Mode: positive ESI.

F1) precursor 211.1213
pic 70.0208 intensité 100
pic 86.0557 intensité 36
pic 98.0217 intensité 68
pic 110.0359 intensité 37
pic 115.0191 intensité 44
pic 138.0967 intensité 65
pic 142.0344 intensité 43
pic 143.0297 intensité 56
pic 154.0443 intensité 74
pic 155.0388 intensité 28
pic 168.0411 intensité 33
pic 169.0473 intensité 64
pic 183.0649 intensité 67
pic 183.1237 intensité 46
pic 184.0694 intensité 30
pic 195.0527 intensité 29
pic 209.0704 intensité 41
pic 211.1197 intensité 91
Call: No confident match or formula. Retention 3.8 min.

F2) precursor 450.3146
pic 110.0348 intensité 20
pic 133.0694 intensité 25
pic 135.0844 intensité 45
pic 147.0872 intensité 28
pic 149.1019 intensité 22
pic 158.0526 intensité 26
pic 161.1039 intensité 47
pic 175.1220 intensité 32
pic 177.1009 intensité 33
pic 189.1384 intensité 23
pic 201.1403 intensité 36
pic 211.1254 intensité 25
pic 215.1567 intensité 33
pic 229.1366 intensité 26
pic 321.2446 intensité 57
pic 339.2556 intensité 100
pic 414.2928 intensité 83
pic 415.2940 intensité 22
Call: Losses from the precursor: 2 H2O to 414.2928. Fragments with one fitting formula: 110.0348 C4H4N3O+. Retention 3.9 min.

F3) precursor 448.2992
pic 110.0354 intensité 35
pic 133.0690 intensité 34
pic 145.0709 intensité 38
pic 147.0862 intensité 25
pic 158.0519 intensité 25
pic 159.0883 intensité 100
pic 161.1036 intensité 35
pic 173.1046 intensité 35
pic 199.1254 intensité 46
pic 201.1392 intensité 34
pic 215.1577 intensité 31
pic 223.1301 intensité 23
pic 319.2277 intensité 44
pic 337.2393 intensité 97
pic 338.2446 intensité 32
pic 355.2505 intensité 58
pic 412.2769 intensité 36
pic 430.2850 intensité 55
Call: Losses from the precursor: 2 H2O to 412.2769. Retention 3.9 min.

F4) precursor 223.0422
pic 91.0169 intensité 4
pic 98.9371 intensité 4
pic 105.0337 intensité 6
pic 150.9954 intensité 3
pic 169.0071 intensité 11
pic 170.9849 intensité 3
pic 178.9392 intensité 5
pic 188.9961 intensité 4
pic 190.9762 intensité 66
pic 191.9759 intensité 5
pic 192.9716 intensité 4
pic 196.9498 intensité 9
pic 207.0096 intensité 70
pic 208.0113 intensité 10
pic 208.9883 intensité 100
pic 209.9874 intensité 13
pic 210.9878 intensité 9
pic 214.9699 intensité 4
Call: Reads as inorganic or metal-containing ion. This scan alone may not settle the call. Retention 4.0 min.

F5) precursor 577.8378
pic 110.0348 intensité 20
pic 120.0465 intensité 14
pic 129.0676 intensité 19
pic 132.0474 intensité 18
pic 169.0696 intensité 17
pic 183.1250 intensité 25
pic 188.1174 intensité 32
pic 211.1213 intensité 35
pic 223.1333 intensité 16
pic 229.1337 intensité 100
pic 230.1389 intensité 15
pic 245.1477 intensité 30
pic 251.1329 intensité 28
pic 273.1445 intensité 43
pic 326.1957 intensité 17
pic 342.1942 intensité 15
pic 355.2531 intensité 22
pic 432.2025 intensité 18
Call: Fragments with one fitting formula: 110.0348 C4H4N3O+. Retention 4.0 min.

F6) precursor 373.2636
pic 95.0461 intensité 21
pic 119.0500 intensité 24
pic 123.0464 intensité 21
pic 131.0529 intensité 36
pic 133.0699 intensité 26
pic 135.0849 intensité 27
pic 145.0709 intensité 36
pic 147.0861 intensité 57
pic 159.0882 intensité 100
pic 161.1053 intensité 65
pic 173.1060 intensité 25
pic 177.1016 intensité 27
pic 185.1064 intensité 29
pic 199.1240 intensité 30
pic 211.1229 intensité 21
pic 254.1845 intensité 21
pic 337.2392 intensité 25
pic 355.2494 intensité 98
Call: Unknown. Retention 4.1 min.

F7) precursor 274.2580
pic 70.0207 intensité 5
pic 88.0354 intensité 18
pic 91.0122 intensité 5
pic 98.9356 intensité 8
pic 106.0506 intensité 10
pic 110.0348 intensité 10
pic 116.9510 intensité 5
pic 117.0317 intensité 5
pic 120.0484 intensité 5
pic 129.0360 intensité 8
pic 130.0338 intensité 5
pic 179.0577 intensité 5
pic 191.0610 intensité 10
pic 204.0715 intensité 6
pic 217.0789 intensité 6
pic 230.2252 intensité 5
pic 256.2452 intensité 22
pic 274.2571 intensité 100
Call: Unassigned. Retention 4.3 min.

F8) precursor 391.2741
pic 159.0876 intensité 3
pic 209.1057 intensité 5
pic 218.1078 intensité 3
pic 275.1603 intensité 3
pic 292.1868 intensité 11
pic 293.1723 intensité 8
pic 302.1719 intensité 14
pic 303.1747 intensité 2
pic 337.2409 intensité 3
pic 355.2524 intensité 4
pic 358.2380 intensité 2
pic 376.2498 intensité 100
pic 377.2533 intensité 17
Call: Formula candidates: C18H39N4O3S+ (55% of fragment height). Retention 4.4 min.

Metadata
MS platform: impact HD
Time: 96 h
Run type: medium control
Material: bacterial culture extract
Medium: BHI
Data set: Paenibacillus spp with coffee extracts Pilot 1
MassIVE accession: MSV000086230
